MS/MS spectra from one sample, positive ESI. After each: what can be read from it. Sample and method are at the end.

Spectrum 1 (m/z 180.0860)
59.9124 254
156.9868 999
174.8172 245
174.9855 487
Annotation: Best ion formula, uncertain: C6H14NO5+. Some main peaks are unassigned, so the spectrum may be mixed. The spectrum may be mixed. Elutes at 22.2 min. CE 35.

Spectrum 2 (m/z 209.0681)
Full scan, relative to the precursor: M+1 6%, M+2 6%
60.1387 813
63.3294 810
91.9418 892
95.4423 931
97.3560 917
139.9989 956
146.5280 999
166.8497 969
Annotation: Best ion formula, uncertain: C8H14KN2O2+. Another ion of the same compound would help confirm this. Some main peaks are unassigned, so the spectrum may be mixed. Elutes at 21.5 min. CE 35.

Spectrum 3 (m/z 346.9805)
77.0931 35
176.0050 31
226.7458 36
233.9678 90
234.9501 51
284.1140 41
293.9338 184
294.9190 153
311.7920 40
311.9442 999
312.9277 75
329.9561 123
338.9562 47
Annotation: Reads as inorganic or metal-containing ion. Elutes at 22.6 min. CE 35.

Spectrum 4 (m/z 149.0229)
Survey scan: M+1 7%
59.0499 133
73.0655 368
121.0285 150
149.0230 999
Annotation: Best ion formula, uncertain: C8H5O3+. This scan alone may not settle the call. Elutes at 25.2 min. CE 35.

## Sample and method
Organism: Mus musculus
Mass spectrometer: Thermo Q Exactive Orbitrap
Preparation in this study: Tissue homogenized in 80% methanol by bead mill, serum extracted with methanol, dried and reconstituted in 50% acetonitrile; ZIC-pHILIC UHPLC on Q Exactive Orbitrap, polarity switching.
Time: embryonic day 15
Genotype: Akita diabetic dam
Health: diabetic pregnancy (hyperglycemic)
Treatment: 13C-glucose infusion of dam for 3 hours
Material: maternal serum
Title: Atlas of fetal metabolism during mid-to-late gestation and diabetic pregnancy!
